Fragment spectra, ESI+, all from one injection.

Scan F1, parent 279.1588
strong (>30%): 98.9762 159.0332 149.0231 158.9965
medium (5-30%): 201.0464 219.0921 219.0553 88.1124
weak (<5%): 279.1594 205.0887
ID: Reads as calcium adduct ion (CaC10H27N2O4+). RT 450 s.

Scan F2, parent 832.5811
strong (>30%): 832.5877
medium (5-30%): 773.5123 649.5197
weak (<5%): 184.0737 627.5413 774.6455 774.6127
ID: Ion C46H84NNaO8P+, likely [M+Na]+ of C46H84NO8P; structure open. Likely class: Glycerophospholipids. RT 452 s.

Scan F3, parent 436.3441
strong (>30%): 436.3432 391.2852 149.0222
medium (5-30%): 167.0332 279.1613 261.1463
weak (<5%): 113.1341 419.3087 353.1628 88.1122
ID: Losses from the precursor: C2H7N to 391.2852. Best ion formula, uncertain: C26H46NO4+. This spectrum alone may not be enough to confirm it. RT 453 s.

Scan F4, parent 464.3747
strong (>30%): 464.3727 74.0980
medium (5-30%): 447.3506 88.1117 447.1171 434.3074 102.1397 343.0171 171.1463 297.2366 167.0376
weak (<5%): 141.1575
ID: Best ion formula, uncertain: C28H50NO4+. This scan alone may not settle the call. RT 454 s.

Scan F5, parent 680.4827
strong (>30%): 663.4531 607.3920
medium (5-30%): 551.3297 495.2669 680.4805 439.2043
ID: Losses from the precursor: NH3 to 663.4531. [M+NH4]+ of C42H63O4P, probably Tris(2,4-di-tert-butylphenyl)phosphate, CC(C)(C)c1ccc(OP(=O)(Oc2ccc(C(C)(C)C)cc2C(C)(C)C)Oc2ccc(C(C)(C)C)cc2C(C)(C)C)c(C(C)(C)C)c1. RT 457 s.
Candidates for C42H63O4P [M+NH4]+, with the chance of each: 0.73 Tris(2,4-di-tert-butylphenyl)phosphate, CC(C)(C)c1ccc(OP(=O)(Oc2ccc(C(C)(C)C)cc2C(C)(C)C)Oc2ccc(C(C)(C)C)cc2C(C)(C)C)c(C(C)(C)C)c1; 0.04 tris(3,5-ditert-butylphenyl) phosphate, CC(C)(C)c1cc(OP(=O)(Oc2cc(C(C)(C)C)cc(C(C)(C)C)c2)Oc2cc(C(C)(C)C)cc(C(C)(C)C)c2)cc(C(C)(C)C)c1; 0.23 something else

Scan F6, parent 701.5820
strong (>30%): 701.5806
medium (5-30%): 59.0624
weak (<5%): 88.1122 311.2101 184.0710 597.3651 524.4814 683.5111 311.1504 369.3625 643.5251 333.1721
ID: Best ion formula, uncertain: C43H77N2O5+. This ion alone may not settle the call. RT 459 s.

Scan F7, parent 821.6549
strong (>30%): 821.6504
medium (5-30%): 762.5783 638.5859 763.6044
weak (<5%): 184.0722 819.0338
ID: Losses from the precursor: C3H9N to 762.5783. Likely the lipid SM 41:2;O2 (C46H91N2O6P, [M+Na]+). RT 460 s.

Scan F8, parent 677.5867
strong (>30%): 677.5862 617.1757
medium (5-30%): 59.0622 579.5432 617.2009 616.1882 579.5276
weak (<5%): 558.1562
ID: Best ion formula, uncertain: C41H77N2O5+. This ion alone may not settle the call. RT 461 s.

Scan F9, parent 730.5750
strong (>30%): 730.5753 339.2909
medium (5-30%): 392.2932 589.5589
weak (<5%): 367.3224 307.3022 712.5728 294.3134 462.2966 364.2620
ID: Losses from the precursor: C2H8NO4P to 589.5589. A weak lead: PE O-36:2, C41H80NO7P, [M+H]+. RT 461 s.

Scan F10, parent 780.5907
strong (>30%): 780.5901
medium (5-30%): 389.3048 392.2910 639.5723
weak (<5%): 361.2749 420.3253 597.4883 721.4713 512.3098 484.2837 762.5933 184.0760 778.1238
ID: Losses from the precursor: C2H8NO4P to 639.5723. A weak lead: PE O-40:5, C45H82NO7P, [M+H]+. RT 461 s.

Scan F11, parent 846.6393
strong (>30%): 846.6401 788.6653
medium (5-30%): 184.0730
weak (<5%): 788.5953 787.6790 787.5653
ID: Best ion formula, uncertain: C50H89NO7P+. This scan alone may not settle the call. RT 462 s.

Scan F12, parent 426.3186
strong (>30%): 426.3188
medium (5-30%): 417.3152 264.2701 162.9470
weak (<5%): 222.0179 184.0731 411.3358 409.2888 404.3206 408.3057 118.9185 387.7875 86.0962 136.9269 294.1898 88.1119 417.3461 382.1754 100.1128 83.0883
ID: By mass alone: 100.1128 C6H14N+, 88.1119 C5H14N+, 86.0962 C5H12N+. RT 463 s.

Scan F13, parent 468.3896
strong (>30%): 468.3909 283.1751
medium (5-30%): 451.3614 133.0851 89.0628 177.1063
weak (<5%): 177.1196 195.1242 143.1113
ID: Losses from the precursor: NH3 to 451.3614. Assigned ions: 451.3614 C24H51O7+, 283.1751 C12H27O7+, 195.1242 C8H19O5+. Tentatively Hexaethylene glycol monododecyl ether, CCCCCCCCCCCCOCCOCCOCCOCCOCCOCCO or a related isomer (C24H50O7, [M+NH4]+). RT 463 s.
Candidates for C24H50O7 [M+NH4]+, with the chance of each: 0.27 Hexaethylene glycol monododecyl ether, CCCCCCCCCCCCOCCOCCOCCOCCOCCOCCO; 0.04 CCCCCCCCCCC(C)OCCOCCOCCOCCOCCOCCO (in silico); 0.03 CCCCCCCC(CCCC)OCCOCCOCCOCCOCCOCCO; 0.66 something else

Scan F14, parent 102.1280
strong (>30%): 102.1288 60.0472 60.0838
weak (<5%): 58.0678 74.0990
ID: Best ion formula, uncertain: C6H16N+. RT 466 s.

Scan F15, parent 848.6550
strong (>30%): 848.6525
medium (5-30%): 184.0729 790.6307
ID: Ion C50H91NO7P+, likely [M+H]+ of C50H90NO7P; structure open. This scan alone may not settle the call. RT 467 s.

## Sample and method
Organism: Rattus norvegicus
Run details: material: plasma; time: 4 week of age; sex: Male; treatment: untrained control; strain: high capacity runner (HCR); method: RP LC-QTOF
Data set: Metabolomics Workbench ST000759 - GNPS - Age and exercise effect on metabolomics in rats
